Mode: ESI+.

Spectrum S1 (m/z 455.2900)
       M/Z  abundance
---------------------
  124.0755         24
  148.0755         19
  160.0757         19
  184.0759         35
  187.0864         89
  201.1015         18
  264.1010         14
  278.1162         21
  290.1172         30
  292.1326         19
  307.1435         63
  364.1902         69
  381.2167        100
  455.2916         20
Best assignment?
Small ions: 124.0755 C7H10NO+. Candidate ion formulas, none certain: C27H39N2O4+ (score 0.22, explains 60%). RT = 6.1 min

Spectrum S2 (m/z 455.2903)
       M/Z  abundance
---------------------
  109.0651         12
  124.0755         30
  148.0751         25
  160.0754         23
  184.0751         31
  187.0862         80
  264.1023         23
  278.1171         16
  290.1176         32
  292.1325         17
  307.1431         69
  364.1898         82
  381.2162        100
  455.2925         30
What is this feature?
Small ions: 148.0751 C9H10NO+, 124.0755 C7H10NO+, 109.0651 C7H9O+. Candidate ion formulas, none certain: C27H39N2O4+ (score 0.47, explains 61%). RT = 6.1 min

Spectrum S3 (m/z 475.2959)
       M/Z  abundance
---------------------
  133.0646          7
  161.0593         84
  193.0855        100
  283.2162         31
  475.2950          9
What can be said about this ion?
Candidate ion formulas, none certain: C30H39N2O3+ (score 0.15, explains 100%). RT = 5.8 min

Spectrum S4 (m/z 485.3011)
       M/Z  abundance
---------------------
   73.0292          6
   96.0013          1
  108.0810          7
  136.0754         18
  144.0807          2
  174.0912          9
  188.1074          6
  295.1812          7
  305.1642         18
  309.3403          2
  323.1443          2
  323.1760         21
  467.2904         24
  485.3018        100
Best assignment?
Tentative composition C28H41N2O5+. A better scan would help confirm this. (p = 0.73). RT = 5.8 min.
Peak formulas, by exact mass: 485.3018 = C28H41N2O5+ precursor | 467.2904 = C28H39N2O4+ | 323.1760 = C20H23N2O2+ | 188.1074 = C12H14NO+ | 174.0912 = C11H12NO+ | 144.0807 = C10H10N+ | 136.0754 = C8H10NO+ | 108.0810 = C7H10N+ | 73.0292 = C3H5O2+

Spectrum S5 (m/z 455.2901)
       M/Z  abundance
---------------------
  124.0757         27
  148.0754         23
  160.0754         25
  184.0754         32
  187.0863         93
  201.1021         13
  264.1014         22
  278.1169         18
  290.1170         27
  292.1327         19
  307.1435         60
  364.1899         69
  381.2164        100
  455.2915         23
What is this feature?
Candidate ion formulas, none certain: C27H39N2O4+ (score 0.50, explains 62%). If right, neutral C27H38N2O4, [M+H]+. Under C27H39N2O4+: assigned ions: 381.2164 C23H29N2O3+, 201.1021 C12H13N2O+, 187.0863 C11H11N2O+, 184.0754 C12H10NO+, 160.0754 C10H10NO+, 148.0754 C9H10NO+, 124.0757 C7H10NO+. RT = 6.1 min

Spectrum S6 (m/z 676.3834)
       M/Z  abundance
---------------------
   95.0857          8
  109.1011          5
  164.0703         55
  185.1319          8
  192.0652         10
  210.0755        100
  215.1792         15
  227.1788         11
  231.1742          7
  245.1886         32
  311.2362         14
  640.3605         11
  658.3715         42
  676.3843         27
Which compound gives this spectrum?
Tentative composition C40H54NO8+. (p = 0.66). RT = 6.0 min.
Peak formulas, by exact mass: 676.3843 = C40H54NO8+ precursor | 658.3715 = C40H52NO7+ | 311.2362 = C22H31O+ | 231.1742 = C16H23O+ | 227.1788 = C17H23+ | 215.1792 = C16H23+ | 210.0755 = C10H12NO4+ | 192.0652 = C10H10NO3+ | 185.1319 = C14H17+ | 164.0703 = C9H10NO2+ | 109.1011 = C8H13+ | 95.0857 = C7H11+

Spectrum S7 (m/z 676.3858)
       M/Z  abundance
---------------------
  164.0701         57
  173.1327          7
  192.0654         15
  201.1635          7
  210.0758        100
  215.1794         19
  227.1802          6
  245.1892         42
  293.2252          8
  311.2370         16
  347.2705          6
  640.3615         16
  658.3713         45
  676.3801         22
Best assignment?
Tentative composition C40H54NO8+. (p = 0.66). RT = 6.0 min.
Peak formulas, by exact mass: 676.3801 = C40H54NO8+ precursor | 658.3713 = C40H52NO7+ | 640.3615 = C40H50NO6+ | 311.2370 = C22H31O+ | 293.2252 = C22H29+ | 245.1892 = C17H25O+ | 215.1794 = C16H23+ | 210.0758 = C10H12NO4+ | 201.1635 = C15H21+ | 192.0654 = C10H10NO3+ | 173.1327 = C13H17+ | 164.0701 = C9H10NO2+

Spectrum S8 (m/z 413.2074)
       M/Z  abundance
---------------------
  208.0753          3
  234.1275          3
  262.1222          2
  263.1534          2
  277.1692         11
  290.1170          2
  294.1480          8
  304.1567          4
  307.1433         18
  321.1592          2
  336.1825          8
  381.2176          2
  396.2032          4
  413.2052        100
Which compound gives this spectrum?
C23H29N2O5+; most likely C23H28N2O5 as [M+H]+. No structure assigned. A better scan would help confirm this. (p = 0.72). RT = 5.5 min.
Peak formulas, by exact mass: 413.2052 = C23H29N2O5+ precursor | 396.2032 = C23H28N2O4+• | 336.1825 = C21H24N2O2+• | 321.1592 = C20H21N2O2+ | 307.1433 = C19H19N2O2+ | 304.1567 = C20H20N2O+• | 294.1480 = C19H20NO2+ | 277.1692 = C19H21N2+ | 263.1534 = C18H19N2+ | 262.1222 = C18H16NO+ | 234.1275 = C17H16N+ | 208.0753 = C14H10NO+

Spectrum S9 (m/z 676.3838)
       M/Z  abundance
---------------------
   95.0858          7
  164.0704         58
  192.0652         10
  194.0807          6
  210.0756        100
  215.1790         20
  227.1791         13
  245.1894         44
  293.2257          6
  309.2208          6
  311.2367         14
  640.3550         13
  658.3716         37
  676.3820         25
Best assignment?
Tentative composition C40H54NO8+. (p = 0.66). RT = 5.9 min.
Peak formulas, by exact mass: 676.3820 = C40H54NO8+ precursor | 658.3716 = C40H52NO7+ | 311.2367 = C22H31O+ | 309.2208 = C22H29O+ | 293.2257 = C22H29+ | 245.1894 = C17H25O+ | 227.1791 = C17H23+ | 215.1790 = C16H23+ | 210.0756 = C10H12NO4+ | 194.0807 = C10H12NO3+ | 192.0652 = C10H10NO3+ | 164.0704 = C9H10NO2+ | 95.0858 = C7H11+

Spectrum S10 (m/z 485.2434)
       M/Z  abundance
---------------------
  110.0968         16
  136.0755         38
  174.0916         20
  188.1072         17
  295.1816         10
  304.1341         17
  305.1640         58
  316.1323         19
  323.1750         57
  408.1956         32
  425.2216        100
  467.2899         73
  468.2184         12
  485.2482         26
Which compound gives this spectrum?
Tentative composition C30H33N2O4+. A better scan would help confirm this. (p = 0.79). RT = 5.9 min.
Peak formulas, by exact mass: 485.2482 = C30H33N2O4+ precursor | 425.2216 = C28H29N2O2+ | 408.1956 = C28H26NO2+ | 323.1750 = C20H23N2O2+ | 316.1323 = C21H18NO2+ | 305.1640 = C20H21N2O+ | 188.1072 = C12H14NO+ | 174.0916 = C11H12NO+ | 136.0755 = C8H10NO+ | 110.0968 = C7H12N+

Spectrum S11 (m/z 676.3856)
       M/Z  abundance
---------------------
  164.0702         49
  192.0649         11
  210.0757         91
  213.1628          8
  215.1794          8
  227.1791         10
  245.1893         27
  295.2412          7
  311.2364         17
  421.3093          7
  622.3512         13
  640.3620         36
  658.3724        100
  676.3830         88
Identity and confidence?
Tentative composition C40H54NO8+. (p = 0.66). RT = 6.1 min.
Peak formulas, by exact mass: 676.3830 = C40H54NO8+ precursor | 658.3724 = C40H52NO7+ | 640.3620 = C40H50NO6+ | 622.3512 = C40H48NO5+ | 421.3093 = C29H41O2+ | 311.2364 = C22H31O+ | 295.2412 = C22H31+ | 245.1893 = C17H25O+ | 227.1791 = C17H23+ | 215.1794 = C16H23+ | 213.1628 = C16H21+ | 210.0757 = C10H12NO4+ | 192.0649 = C10H10NO3+ | 164.0702 = C9H10NO2+

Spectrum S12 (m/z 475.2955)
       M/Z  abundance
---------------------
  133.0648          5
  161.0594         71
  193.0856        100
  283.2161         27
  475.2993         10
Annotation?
Candidate ion formulas, none certain: C30H39N2O3+ (score 0.28, explains 96%). RT = 5.8 min

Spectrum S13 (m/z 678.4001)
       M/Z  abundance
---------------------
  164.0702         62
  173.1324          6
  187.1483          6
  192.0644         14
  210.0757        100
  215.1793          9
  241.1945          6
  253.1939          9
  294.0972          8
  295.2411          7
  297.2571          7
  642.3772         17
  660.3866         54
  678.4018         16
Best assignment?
Tentative composition C40H56NO8+. (p = 0.77). RT = 6.1 min.
Peak formulas, by exact mass: 678.4018 = C40H56NO8+ precursor | 642.3772 = C40H52NO6+ | 297.2571 = C22H33+ | 295.2411 = C22H31+ | 294.0972 = C14H16NO6+ | 253.1939 = C19H25+ | 241.1945 = C18H25+ | 215.1793 = C16H23+ | 210.0757 = C10H12NO4+ | 192.0644 = C10H10NO3+ | 187.1483 = C14H19+ | 173.1324 = C13H17+ | 164.0702 = C9H10NO2+

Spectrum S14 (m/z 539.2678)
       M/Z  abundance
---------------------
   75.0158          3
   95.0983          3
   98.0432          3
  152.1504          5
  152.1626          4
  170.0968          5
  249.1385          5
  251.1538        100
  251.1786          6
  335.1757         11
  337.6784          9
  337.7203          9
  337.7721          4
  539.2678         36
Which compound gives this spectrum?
Candidate ion formulas, none certain: C37H35N2O2+ (score 0.13, explains 46%). RT = 6.0 min

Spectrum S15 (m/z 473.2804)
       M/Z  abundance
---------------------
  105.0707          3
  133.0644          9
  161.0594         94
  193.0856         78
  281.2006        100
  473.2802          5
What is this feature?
Tentative composition C30H37N2O3+. A better scan would help confirm this. (p = 0.54). RT = 5.9 min.
Peak formulas, by exact mass: 473.2802 = C30H37N2O3+ precursor | 281.2006 = C19H25N2+ | 193.0856 = C11H13O3+ | 161.0594 = C10H9O2+ | 133.0644 = C9H9O+

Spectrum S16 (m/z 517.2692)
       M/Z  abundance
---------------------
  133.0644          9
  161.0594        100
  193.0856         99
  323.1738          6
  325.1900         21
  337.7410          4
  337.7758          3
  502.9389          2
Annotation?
Candidate ion formulas, none certain: C31H37N2O5+ (score 0.41, explains 71%). RT = 5.7 min

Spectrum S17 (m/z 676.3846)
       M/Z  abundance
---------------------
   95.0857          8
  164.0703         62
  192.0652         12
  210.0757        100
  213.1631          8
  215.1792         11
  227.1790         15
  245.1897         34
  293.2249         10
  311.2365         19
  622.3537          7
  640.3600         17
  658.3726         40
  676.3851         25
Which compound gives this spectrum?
Tentative composition C40H54NO8+. (p = 0.66). RT = 6.1 min.
Peak formulas, by exact mass: 676.3851 = C40H54NO8+ precursor | 658.3726 = C40H52NO7+ | 622.3537 = C40H48NO5+ | 311.2365 = C22H31O+ | 245.1897 = C17H25O+ | 227.1790 = C17H23+ | 215.1792 = C16H23+ | 213.1631 = C16H21+ | 210.0757 = C10H12NO4+ | 192.0652 = C10H10NO3+ | 164.0703 = C9H10NO2+ | 95.0857 = C7H11+

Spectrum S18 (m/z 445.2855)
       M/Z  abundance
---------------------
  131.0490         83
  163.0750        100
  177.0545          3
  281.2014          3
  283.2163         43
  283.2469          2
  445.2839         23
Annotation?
Candidate ion formulas, none certain: C29H37N2O2+ (score 0.13, explains 87%). RT = 5.9 min

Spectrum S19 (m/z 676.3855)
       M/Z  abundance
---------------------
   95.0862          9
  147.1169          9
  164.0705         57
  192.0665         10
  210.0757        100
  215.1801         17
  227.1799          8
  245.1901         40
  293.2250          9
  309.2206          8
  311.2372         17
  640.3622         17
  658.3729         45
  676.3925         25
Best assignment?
Tentative composition C40H54NO8+. (p = 0.66). RT = 6.0 min.
Peak formulas, by exact mass: 658.3729 = C40H52NO7+ | 640.3622 = C40H50NO6+ | 311.2372 = C22H31O+ | 309.2206 = C22H29O+ | 293.2250 = C22H29+ | 245.1901 = C17H25O+ | 227.1799 = C17H23+ | 215.1801 = C16H23+ | 210.0757 = C10H12NO4+ | 164.0705 = C9H10NO2+ | 147.1169 = C11H15+ | 95.0862 = C7H11+

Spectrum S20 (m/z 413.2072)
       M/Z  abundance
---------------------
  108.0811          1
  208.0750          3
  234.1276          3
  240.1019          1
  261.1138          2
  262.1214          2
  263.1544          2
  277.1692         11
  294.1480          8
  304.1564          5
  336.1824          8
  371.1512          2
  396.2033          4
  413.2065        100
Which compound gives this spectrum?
C23H29N2O5+; most likely C23H28N2O5 as [M+H]+. No structure assigned. A better scan would help confirm this. (p = 0.79). RT = 5.5 min.
Peak formulas, by exact mass: 413.2065 = C23H29N2O5+ precursor | 396.2033 = C23H28N2O4+• | 336.1824 = C21H24N2O2+• | 304.1564 = C20H20N2O+• | 294.1480 = C19H20NO2+ | 277.1692 = C19H21N2+ | 263.1544 = C18H19N2+ | 262.1214 = C18H16NO+ | 261.1138 = C18H15NO+• | 240.1019 = C15H14NO2+ | 234.1276 = C17H16N+ | 208.0750 = C14H10NO+ | 108.0811 = C7H10N+

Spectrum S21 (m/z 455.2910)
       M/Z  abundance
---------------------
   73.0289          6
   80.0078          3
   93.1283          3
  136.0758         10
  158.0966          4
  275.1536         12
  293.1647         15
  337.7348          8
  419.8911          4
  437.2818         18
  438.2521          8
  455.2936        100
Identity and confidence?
Mass differences fit H2O to 437.2818. Small ions: 158.0966 C11H12N+, 136.0758 C8H10NO+. Commonly read as 136.0758 (tyrosine immonium), though other structures fit. RT = 6.0 min

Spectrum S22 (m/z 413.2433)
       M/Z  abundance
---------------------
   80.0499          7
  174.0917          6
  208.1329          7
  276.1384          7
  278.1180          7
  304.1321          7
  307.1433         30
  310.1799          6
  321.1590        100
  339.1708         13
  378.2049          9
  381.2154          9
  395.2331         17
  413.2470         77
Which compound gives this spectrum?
Mass differences fit H2O to 395.2331. Candidate ion formulas, none certain: C24H33N2O4+ (score 0.79, explains 42%). If right, neutral C24H32N2O4, [M+H]+. Under C24H33N2O4+: assigned ions: 395.2331 C24H31N2O3+, 378.2049 C24H28NO3+, 339.1708 C20H23N2O3+, 310.1799 C20H24NO2+, 208.1329 C12H18NO2+, 174.0917 C11H12NO+, 80.0499 C5H6N+. RT = 5.6 min

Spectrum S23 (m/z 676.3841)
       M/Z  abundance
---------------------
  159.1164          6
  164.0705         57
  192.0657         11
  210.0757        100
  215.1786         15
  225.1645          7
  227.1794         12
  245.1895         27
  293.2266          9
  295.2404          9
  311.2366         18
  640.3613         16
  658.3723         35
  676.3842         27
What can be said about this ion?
Tentative composition C40H54NO8+. (p = 0.66). RT = 6.1 min.
Peak formulas, by exact mass: 676.3842 = C40H54NO8+ precursor | 658.3723 = C40H52NO7+ | 640.3613 = C40H50NO6+ | 311.2366 = C22H31O+ | 293.2266 = C22H29+ | 245.1895 = C17H25O+ | 227.1794 = C17H23+ | 225.1645 = C17H21+ | 215.1786 = C16H23+ | 210.0757 = C10H12NO4+ | 192.0657 = C10H10NO3+ | 164.0705 = C9H10NO2+ | 159.1164 = C12H15+

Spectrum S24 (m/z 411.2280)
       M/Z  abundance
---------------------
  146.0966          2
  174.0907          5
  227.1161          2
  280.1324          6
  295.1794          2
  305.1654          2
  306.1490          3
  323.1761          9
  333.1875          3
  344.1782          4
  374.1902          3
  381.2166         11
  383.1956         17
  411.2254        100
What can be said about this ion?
Mass differences fit CH2O to 381.2166. Small ions: 174.0907 C11H12NO+, 146.0966 C10H12N+. RT = 5.5 min

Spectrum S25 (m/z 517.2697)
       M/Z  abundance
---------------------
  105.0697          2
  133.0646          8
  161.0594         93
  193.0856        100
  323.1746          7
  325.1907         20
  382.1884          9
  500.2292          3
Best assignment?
Candidate ion formulas, none certain: C31H37N2O5+ (score 0.19, explains 100%). RT = 5.8 min

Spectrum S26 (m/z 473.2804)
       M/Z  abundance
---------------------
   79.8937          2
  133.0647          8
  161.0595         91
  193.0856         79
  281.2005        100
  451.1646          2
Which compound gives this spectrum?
Tentative composition C30H37N2O3+. A better scan would help confirm this. (p = 0.63). RT = 5.9 min.
Peak formulas, by exact mass: 281.2005 = C19H25N2+ | 193.0856 = C11H13O3+ | 161.0595 = C10H9O2+ | 133.0647 = C9H9O+

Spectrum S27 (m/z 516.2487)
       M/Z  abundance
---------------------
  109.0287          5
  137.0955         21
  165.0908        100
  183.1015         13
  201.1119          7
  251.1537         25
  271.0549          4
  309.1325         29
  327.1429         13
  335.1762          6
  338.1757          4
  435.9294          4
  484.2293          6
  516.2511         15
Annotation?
Small ions: 165.0908 C10H13O2+, 137.0955 C9H13O+, 109.0287 C6H5O2+. RT = 5.5 min

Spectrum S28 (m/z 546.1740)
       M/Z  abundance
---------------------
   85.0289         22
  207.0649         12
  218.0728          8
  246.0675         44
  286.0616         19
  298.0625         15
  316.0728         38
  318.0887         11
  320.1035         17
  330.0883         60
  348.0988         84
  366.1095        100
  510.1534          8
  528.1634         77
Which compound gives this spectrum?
Mass differences fit H2O to 528.1634. Candidate ion formulas, none certain: C30H28NO9+ (score 0.25, explains 84%). RT = 5.5 min

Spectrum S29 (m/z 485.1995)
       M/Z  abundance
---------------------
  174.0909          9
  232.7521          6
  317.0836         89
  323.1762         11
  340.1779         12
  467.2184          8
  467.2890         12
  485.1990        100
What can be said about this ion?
Tentative composition C21H34NaO11+. A better scan would help confirm this. (p = 0.72). RT = 5.6 min.
Peak formulas, by exact mass: 485.1990 = C21H34NaO11+ precursor | 317.0836 = C11H18NaO9+

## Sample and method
Source: Hedera canariensis
Mass spectrometer: Orbitrap Fusion
Material: stem
Setting: botanical garden, adult live plants
Title: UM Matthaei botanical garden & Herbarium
